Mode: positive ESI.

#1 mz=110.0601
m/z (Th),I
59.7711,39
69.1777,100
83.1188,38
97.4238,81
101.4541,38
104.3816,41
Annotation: Tentative composition C6H8NO+. Possibly formed in the source. Some main peaks are unassigned, so the spectrum may be mixed. tR 1.3 min. Collision energy 30.

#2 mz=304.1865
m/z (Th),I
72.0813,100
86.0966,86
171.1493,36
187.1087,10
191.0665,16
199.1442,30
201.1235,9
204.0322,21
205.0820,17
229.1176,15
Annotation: Tentatively Val-Val-Ser, CC(C)C(N)C(=O)NC(C(=O)NC(CO)C(=O)O)C(C)C or a related isomer (C13H25N3O5, [M+H]+). The spectrum may be mixed. tR 1.5 min. Collision energy 30.
Possible structures for C13H25N3O5 [M+H]+ (probability): Val-Val-Ser, CC(C)C(N)C(=O)NC(C(=O)NC(CO)C(=O)O)C(C)C 0.63 | not listed 0.37
Peak assignments: 229.1176: C10H17N2O4+ | 205.0820: C7H13N2O5+ | 201.1235: C9H17N2O3+ | 199.1442: C10H19N2O2+ | 191.0665: C6H11N2O5+ | 187.1087: C8H15N2O3+ | 171.1493: C9H19N2O+ | 86.0966: C5H12N+ | 72.0813: C4H10N+

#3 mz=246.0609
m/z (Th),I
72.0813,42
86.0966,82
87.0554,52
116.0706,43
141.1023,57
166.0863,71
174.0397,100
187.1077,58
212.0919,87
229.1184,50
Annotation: The ion is C9H12NO7+. This ion alone may not settle the call. The spectrum may be mixed. tR 1.0 min. Collision energy 30.

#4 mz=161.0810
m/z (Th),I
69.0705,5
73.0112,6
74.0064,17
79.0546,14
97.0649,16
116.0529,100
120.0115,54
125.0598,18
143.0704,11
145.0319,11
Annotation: Ion C7H13O4+, likely [M+H]+ of C7H12O4; structure open. Some main peaks are unassigned, so the spectrum may be mixed. tR 1.3 min. Collision energy 30.

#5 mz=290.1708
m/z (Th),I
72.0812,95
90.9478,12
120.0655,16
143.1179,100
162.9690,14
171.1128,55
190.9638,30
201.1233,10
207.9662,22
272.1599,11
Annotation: Tentatively Val-Ala-Thr, CC(NC(=O)C(N)C(C)C)C(=O)NC(C(=O)O)C(C)O or a related isomer (C12H23N3O5, [M+H]+). tR 1.5 min. Collision energy 30.
Possible structures for C12H23N3O5 [M+H]+ (probability): Val-Ala-Thr, CC(NC(=O)C(N)C(C)C)C(=O)NC(C(=O)O)C(C)O 0.54 | Ala-Val-Thr, CC(N)C(=O)NC(C(=O)NC(C(=O)O)C(C)O)C(C)C 0.03 | not listed 0.43
Peak assignments: 272.1599: C12H22N3O4+ | 201.1233: C9H17N2O3+ | 171.1128: C8H15N2O2+ | 143.1179: C7H15N2O+ | 120.0655: C4H10NO3+ | 72.0812: C4H10N+

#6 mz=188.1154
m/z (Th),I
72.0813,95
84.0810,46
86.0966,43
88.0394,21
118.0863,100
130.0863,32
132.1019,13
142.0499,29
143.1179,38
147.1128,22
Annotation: Fragments with one fitting formula: 147.1128 C6H15N2O2+, 143.1179 C7H15N2O+, 132.1019 C6H14NO2+, 130.0863 C6H12NO2+, 118.0863 C5H12NO2+, 86.0966 C5H12N+, 84.0810 C5H10N+, 72.0813 C4H10N+. tR 1.4 min. Collision energy 30.

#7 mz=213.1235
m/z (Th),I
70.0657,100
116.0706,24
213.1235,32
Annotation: [M+H]+ of C10H16N2O3; probably Pro-Pro, O=C(O)C1CCCN1C(=O)C1CCCN1 or a near isomer. Likely class: Carboxylic acids and derivatives. tR 1.3 min. Collision energy 30.
Possible structures for C10H16N2O3 [M+H]+ (probability): Pro-Pro, O=C(O)C1CCCN1C(=O)C1CCCN1 0.74 | not listed 0.26
Peak assignments: 213.1235: precursor | 116.0706: C5H10NO2+ | 70.0657: C4H8N+

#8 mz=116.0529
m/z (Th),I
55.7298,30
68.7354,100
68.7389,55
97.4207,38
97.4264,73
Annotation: The ion is C5H10NS+. Possibly formed in the source. Some main peaks are unassigned, so the spectrum may be mixed. tR 1.3 min. Collision energy 30.

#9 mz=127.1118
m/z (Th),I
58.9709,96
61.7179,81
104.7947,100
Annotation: Tentative composition C8H15O+. This scan alone may not settle the call. Some main peaks are unassigned, so the spectrum may be mixed. The spectrum may be mixed. tR 1.2 min. Collision energy 30.

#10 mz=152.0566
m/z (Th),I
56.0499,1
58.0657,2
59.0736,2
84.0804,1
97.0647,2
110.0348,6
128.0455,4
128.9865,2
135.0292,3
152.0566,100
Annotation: The ion is C5H6N5O+. tR 1.5 min. Collision energy 30.

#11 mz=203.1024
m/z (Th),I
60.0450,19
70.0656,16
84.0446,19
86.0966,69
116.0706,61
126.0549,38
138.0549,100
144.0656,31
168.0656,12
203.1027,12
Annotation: Tentatively Ser-Pro, NC(CO)C(=O)N1CCCC1C(=O)O or a related isomer (C8H14N2O4, [M+H]+). Likely class: Carboxylic acids and derivatives. The spectrum may be mixed. tR 0.9 min. Collision energy 30.
Possible structures for C8H14N2O4 [M+H]+ (probability): Ser-Pro, NC(CO)C(=O)N1CCCC1C(=O)O 0.63 | not listed 0.37
Peak assignments: 203.1027: precursor | 168.0656: C8H10NO3+ | 144.0656: C6H10NO3+ | 138.0549: C7H8NO2+ | 126.0549: C6H8NO2+ | 116.0706: C5H10NO2+ | 86.0966: C5H12N+ | 84.0446: C4H6NO+ | 70.0656: C4H8N+ | 60.0450: C2H6NO+

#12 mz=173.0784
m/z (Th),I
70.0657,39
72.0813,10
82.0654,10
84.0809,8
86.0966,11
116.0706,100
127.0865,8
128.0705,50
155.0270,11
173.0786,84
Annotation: Fragments with one fitting formula: 128.0705 C6H10NO2+, 127.0865 C6H11N2O+, 116.0706 C5H10NO2+, 82.0654 C5H8N+, 70.0657 C4H8N+. tR 0.9 min. Collision energy 30.

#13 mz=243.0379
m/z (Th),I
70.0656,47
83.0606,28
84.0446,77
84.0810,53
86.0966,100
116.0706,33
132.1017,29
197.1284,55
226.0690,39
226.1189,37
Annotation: Ion C7H12KN2O5+, likely [M+K]+ of C7H12N2O5; structure open. This ion alone may not settle the call. tR 0.9 min. Collision energy 30.
Peak assignments: 116.0706: C5H10NO2+ | 86.0966: C5H12N+ | 84.0810: C5H10N+ | 84.0446: C4H6NO+ | 83.0606: C4H7N2+ | 70.0656: C4H8N+

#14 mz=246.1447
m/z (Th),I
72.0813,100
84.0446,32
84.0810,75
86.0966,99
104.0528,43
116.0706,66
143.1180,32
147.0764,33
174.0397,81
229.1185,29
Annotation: Tentative composition C10H20N3O4+. Likely class: Carboxylic acids and derivatives. The spectrum may be mixed. tR 0.9 min. Collision energy 30.
Possible structures for C10H19N3O4 [M+H]+ (probability): CC(C)C(NC(=O)C(CCN)NC=O)C(=O)O (in silico) 0.09 | Glutaminyl-Valine, CC(C)C(NC(=O)C(N)CCC(N)=O)C(=O)O 0.03 | not listed 0.88
Peak assignments: 229.1185: C10H17N2O4+ | 147.0764: C5H11N2O3+ | 143.1180: C7H15N2O+ | 116.0706: C5H10NO2+ | 86.0966: C5H12N+ | 84.0810: C5H10N+ | 84.0446: C4H6NO+ | 72.0813: C4H10N+

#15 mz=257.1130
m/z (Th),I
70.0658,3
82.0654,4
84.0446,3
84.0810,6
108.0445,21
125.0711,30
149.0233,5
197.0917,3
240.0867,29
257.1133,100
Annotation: Tentatively 1-(beta-Ribofuranosyl)-1,4-dihydronicotinamide, NC(=O)C1=CN(C2OC(CO)C(O)C2O)C=CC1 (C11H16N2O5, [M+H]+). tR 1.6 min. Collision energy 30.
Possible structures for C11H16N2O5 [M+H]+ (probability): 1-(beta-Ribofuranosyl)-1,4-dihydronicotinamide, NC(=O)C1=CN(C2OC(CO)C(O)C2O)C=CC1 0.57 | NC(=O)C1=CN(C2(O)COC(CO)C2O)C=CC1 0.03 | not listed 0.40
Peak assignments: 257.1133: precursor | 240.0867: C11H14NO5+ | 197.0917: C9H13N2O3+ | 149.0233: C8H5O3+ | 125.0711: C6H9N2O+ | 108.0445: C6H6NO+ | 84.0810: C5H10N+ | 84.0446: C4H6NO+ | 82.0654: C5H8N+ | 70.0658: C4H8N+

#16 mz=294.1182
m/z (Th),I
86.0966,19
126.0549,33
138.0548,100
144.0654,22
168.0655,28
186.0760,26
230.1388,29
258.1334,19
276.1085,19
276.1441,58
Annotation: Tentatively N-Acetylmuramic Acid, CC(=O)NC1C(O)OC(CO)C(O)C1OC(C)C(=O)O (C11H19NO8, [M+H]+). Likely class: Organooxygen compounds. tR 1.4 min. Collision energy 30.
Possible structures for C11H19NO8 [M+H]+ (probability): N-Acetylmuramic Acid, CC(=O)NC1C(O)OC(CO)C(O)C1OC(C)C(=O)O 0.68 | not listed 0.32
Peak assignments: 276.1085: C11H18NO7+ | 186.0760: C8H12NO4+ | 168.0655: C8H10NO3+ | 144.0654: C6H10NO3+ | 138.0548: C7H8NO2+ | 126.0549: C6H8NO2+ | 86.0966: C5H12N+

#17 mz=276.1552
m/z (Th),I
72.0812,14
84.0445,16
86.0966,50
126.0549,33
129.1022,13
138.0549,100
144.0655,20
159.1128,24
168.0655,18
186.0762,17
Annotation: Ion C11H22N3O5+, likely [M+H]+ of C11H21N3O5; structure open. This scan alone may not settle the call. The spectrum may be mixed. tR 1.5 min. Collision energy 30.
Peak assignments: 186.0762: C8H12NO4+ | 168.0655: C8H10NO3+ | 159.1128: C7H15N2O2+ | 144.0655: C6H10NO3+ | 138.0549: C7H8NO2+ | 129.1022: C6H13N2O+ | 126.0549: C6H8NO2+ | 86.0966: C5H12N+ | 84.0445: C4H6NO+ | 72.0812: C4H10N+

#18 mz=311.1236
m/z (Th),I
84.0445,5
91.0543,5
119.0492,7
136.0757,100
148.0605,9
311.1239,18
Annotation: [M+H]+ of C14H18N2O6; probably tyrosylglutamic acid, NC(Cc1ccc(O)cc1)C(=O)NC(CCC(=O)O)C(=O)O or a near isomer. Likely class: Carboxylic acids and derivatives. tR 1.5 min. Collision energy 30.
Possible structures for C14H18N2O6 [M+H]+ (probability): tyrosylglutamic acid, NC(Cc1ccc(O)cc1)C(=O)NC(CCC(=O)O)C(=O)O 0.76 | not listed 0.24
Peak assignments: 311.1239: precursor | 148.0605: C5H10NO4+ | 136.0757: C8H10NO+ | 119.0492: C8H7O+ | 91.0543: C7H7+ | 84.0445: C4H6NO+

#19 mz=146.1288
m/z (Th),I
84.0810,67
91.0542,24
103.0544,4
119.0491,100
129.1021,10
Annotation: Tentative composition C6H16N3O+. Some main peaks are unassigned, so the spectrum may be mixed. tR 1.4 min. Collision energy 30.

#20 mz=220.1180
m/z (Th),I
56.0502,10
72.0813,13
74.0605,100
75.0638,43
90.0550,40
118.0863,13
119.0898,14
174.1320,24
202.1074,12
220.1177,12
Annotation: Tentatively pantothenic acid, CC(C)(CO)C(O)C(=O)NCCC(=O)O (C9H17NO5, [M+H]+). The spectrum may be mixed. tR 1.5 min. Collision energy 30.
Possible structures for C9H17NO5 [M+H]+ (probability): pantothenic acid, CC(C)(CO)C(O)C(=O)NCCC(=O)O 0.52 | 3-[(2,4-dihydroxy-4-methylpentanoyl)amino]propanoic acid, CC(C)(O)CC(O)C(=O)NCCC(=O)O 0.04 | 4-(3-aminopropanoyloxy)-2-hydroxy-3,3-dimethylbutanoic acid, CC(C)(COC(=O)CCN)C(O)C(=O)O 0.03 | not listed 0.41
Peak assignments: 220.1177: precursor | 202.1074: C9H16NO4+ | 118.0863: C5H12NO2+ | 90.0550: C3H8NO2+ | 74.0605: C3H8NO+ | 72.0813: C4H10N+ | 56.0502: C3H6N+

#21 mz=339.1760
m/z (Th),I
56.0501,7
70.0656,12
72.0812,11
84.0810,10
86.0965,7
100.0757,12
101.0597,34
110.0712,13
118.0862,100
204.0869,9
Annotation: Tentative formulas, best first: C13H27N2O8+ (score 0.55, explains 90%). Under C13H27N2O8+: assigned ions: 204.0869 C8H14NO5+, 118.0862 C5H12NO2+, 101.0597 C5H9O2+, 100.0757 C5H10NO+, 86.0965 C5H12N+, 84.0810 C5H10N+, 72.0812 C4H10N+, 70.0656 C4H8N+, 56.0501 C3H6N+. tR 0.8 min. Collision energy 30.

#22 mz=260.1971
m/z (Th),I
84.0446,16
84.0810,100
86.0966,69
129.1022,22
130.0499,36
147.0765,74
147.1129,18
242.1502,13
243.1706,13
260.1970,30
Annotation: [M+H]+ of C12H25N3O3; probably H-Lys-Leu-OH, CC(C)CC(NC(=O)C(N)CCCCN)C(=O)O or a near isomer. Likely class: Carboxylic acids and derivatives. The spectrum may be mixed. tR 1.3 min. Collision energy 30.
Possible structures for C12H25N3O3 [M+H]+ (probability): Lysyl-Isoleucine, CCC(C)C(NC(=O)C(N)CCCCN)C(=O)O 0.09 | isoleucyl-lysine, CCC(C)C(N)C(=O)NC(CCCCN)C(=O)O 0.05 | H-Lys-Leu-OH, CC(C)CC(NC(=O)C(N)CCCCN)C(=O)O 0.05 | 6-amino-2-(2-aminohexanoylamino)hexanoic acid, CCCCC(N)C(=O)NC(CCCCN)C(=O)O 0.03 | not listed 0.78
Peak assignments: 260.1970: precursor | 243.1706: C12H23N2O3+ | 147.1129: C6H15N2O2+ | 147.0765: C5H11N2O3+ | 130.0499: C5H8NO3+ | 129.1022: C6H13N2O+ | 86.0966: C5H12N+ | 84.0810: C5H10N+ | 84.0446: C4H6NO+

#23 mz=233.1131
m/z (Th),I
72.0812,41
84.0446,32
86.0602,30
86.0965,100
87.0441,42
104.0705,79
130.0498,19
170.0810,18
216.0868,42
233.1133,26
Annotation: Tentatively gamma-Glutamyl-GABA, NC(CCC(=O)NCCCC(=O)O)C(=O)O (C9H16N2O5, [M+H]+). Likely class: Carboxylic acids and derivatives. tR 0.9 min. Collision energy 30.
Possible structures for C9H16N2O5 [M+H]+ (probability): gamma-Glutamyl-GABA, NC(CCC(=O)NCCCC(=O)O)C(=O)O 0.66 | not listed 0.34
Peak assignments: 233.1133: precursor | 216.0868: C9H14NO5+ | 170.0810: C8H12NO3+ | 130.0498: C5H8NO3+ | 104.0705: C4H10NO2+ | 87.0441: C4H7O2+ | 86.0965: C5H12N+ | 86.0602: C4H8NO+ | 84.0446: C4H6NO+ | 72.0812: C4H10N+

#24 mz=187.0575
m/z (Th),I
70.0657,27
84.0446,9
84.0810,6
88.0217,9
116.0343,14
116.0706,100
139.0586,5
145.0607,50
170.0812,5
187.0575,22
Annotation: Fragments with one fitting formula: 145.0607 C5H9N2O3+, 116.0343 C4H6NO3+, 84.0446 C4H6NO+. The spectrum may be mixed. tR 0.9 min. Collision energy 30.

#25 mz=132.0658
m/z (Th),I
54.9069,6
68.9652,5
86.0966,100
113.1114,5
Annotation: Tentative composition C5H10NO3+. Some main peaks are unassigned, so the spectrum may be mixed. The spectrum may be mixed. tR 1.5 min. Collision energy 30.

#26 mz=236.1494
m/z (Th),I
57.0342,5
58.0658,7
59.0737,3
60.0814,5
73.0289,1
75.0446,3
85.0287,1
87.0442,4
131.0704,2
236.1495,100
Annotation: Likely C[N+](C)(C)C(CCOCC(O)CO)C(=O)[O-] (C10H21NO5, [M+H]+). tR 1.3 min. Collision energy 30.
Possible structures for C10H21NO5 [M+H]+ (probability): C[N+](C)(C)C(CCOCC(O)CO)C(=O)[O-] 0.75 | not listed 0.25
Peak assignments: 236.1495: precursor | 131.0704: C6H11O3+ | 87.0442: C4H7O2+ | 85.0287: C4H5O2+ | 75.0446: C3H7O2+ | 73.0289: C3H5O2+ | 60.0814: C3H10N+ protonated trimethylamine | 58.0658: C3H8N+ | 57.0342: C3H5O+

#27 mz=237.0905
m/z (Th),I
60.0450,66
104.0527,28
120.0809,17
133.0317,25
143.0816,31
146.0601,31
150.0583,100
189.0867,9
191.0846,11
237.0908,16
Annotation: Tentatively Serylmethionine, CSCCC(NC(=O)C(N)CO)C(=O)O or a related isomer (C8H16N2O4S, [M+H]+). tR 1.5 min. Collision energy 30.
Possible structures for C8H16N2O4S [M+H]+ (probability): Serylmethionine, CSCCC(NC(=O)C(N)CO)C(=O)O 0.54 | not listed 0.46
Peak assignments: 237.0908: precursor | 191.0846: C7H15N2O2S+ | 189.0867: C7H13N2O4+ | 150.0583: C5H12NO2S+ | 143.0816: C6H11N2O2+ | 133.0317: C5H9O2S+ | 120.0809: C8H10N+ | 104.0527: C4H10NS+ | 60.0450: C2H6NO+

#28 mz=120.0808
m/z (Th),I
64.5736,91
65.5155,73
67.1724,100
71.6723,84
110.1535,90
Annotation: The ion is C8H10N+. Possibly formed in the source. Some main peaks are unassigned, so the spectrum may be mixed. tR 1.6 min. Collision energy 30.

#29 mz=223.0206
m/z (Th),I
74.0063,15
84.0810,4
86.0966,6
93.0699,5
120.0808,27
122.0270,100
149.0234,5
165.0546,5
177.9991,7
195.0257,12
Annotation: Ion C6H11N2O3S2+, likely [M+H]+ of C6H10N2O3S2; structure open. Likely class: Carboxylic acids and derivatives. tR 1.4 min. Collision energy 30.
Possible structures (probability): 3,8-diamino-1,5,6-oxadithionane-2,9-dione, NC1CSSCC(N)C(=O)OC1=O as [M+H]+ 0.19 | 7-amino-6-oxo-1,2,5-dithiazocane-4-carboxylic acid, NC1CSSCC(C(=O)O)NC1=O as [M+H]+ 0.18 | Cystine, NC(CSSCC(N)C(=O)O)C(=O)O as [M+H-H2O]+ 0.08 | not listed 0.55
Peak assignments: 195.0257: C5H11N2O2S2+ | 177.9991: C5H8NO2S2+ | 122.0270: C3H8NO2S+ | 84.0810: C5H10N+ | 74.0063: C2H4NS+

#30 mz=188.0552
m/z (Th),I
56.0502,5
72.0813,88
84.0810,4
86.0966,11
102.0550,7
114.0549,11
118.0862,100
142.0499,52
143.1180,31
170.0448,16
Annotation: Tentative composition C7H10NO5+. tR 1.5 min. Collision energy 30.
Peak assignments: 170.0448: C7H8NO4+ | 142.0499: C6H8NO3+ | 114.0549: C5H8NO2+ | 102.0550: C4H8NO2+ | 72.0813: C4H10N+ | 56.0502: C3H6N+

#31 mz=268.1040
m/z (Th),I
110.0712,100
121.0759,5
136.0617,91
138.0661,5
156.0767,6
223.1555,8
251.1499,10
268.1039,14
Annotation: The ion is C10H14N5O4+. This scan alone may not settle the call. tR 1.4 min. Collision energy 30.
Possible structures for C10H13N5O4 [M+H]+ (probability): Adenosine, Nc1ncnc2c1ncn2C1OC(CO)C(O)C1O 0.28 | 2-(hydroxymethyl)-5-(2-imino-1H-purin-9-yl)oxolane-3,4-diol, N=c1nc2c(c[nH]1)ncn2C1OC(CO)C(O)C1O 0.03 | not listed 0.69
Peak assignments: 268.1039: precursor | 156.0767: C6H10N3O2+ | 136.0617: C5H6N5+ | 121.0759: C7H9N2+ | 110.0712: C5H8N3+

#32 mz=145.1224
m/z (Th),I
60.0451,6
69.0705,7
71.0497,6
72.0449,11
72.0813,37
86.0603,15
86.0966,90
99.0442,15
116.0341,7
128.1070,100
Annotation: Fragments with one fitting formula: 86.0966 C5H12N+, 86.0603 C4H8NO+, 72.0813 C4H10N+, 72.0449 C3H6NO+, 71.0497 C4H7O+. The spectrum may be mixed. tR 1.3 min. Collision energy 30.

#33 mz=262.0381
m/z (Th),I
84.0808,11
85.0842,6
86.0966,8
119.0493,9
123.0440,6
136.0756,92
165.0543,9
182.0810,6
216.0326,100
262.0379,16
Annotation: Likely tyrosine O-sulfate, NC(Cc1ccc(OS(=O)(=O)O)cc1)C(=O)O (C9H11NO6S, [M+H]+). Likely class: Carboxylic acids and derivatives. tR 1.4 min. Collision energy 30.
Possible structures for C9H11NO6S [M+H]+ (probability): tyrosine O-sulfate, NC(Cc1ccc(OS(=O)(=O)O)cc1)C(=O)O 0.75 | not listed 0.25
Peak assignments: 262.0379: precursor | 216.0326: C8H10NO4S+ | 182.0810: C9H12NO3+ from *Oc1ccc(CC(N)C(=O)O)cc1 | 165.0543: C9H9O3+ | 136.0756: C8H10NO+ tyrosine immonium | 123.0440: C7H7O2+ | 119.0493: C8H7O+ | 84.0808: C5H10N+

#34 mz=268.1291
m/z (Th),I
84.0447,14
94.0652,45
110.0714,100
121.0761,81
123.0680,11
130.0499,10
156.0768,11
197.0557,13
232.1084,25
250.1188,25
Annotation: Tentatively Agaritine, NC(CCC(=O)NNc1ccc(CO)cc1)C(=O)O (C12H17N3O4, [M+H]+). Likely class: Carboxylic acids and derivatives. tR 1.3 min. Collision energy 30.
Possible structures for C12H17N3O4 [M+H]+ (probability): Agaritine, NC(CCC(=O)NNc1ccc(CO)cc1)C(=O)O 0.50 | not listed 0.50
Peak assignments: 250.1188: C12H16N3O3+ | 232.1084: C12H14N3O2+ | 197.0557: C8H9N2O4+ | 156.0768: C6H10N3O2+ | 130.0499: C5H8NO3+ | 123.0680: C7H9NO+• | 121.0761: C7H9N2+ | 110.0714: C5H8N3+ | 94.0652: C6H8N+ | 84.0447: C4H6NO+

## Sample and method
Acquired on: Thermo Scientific Q Exactive Plus
Repository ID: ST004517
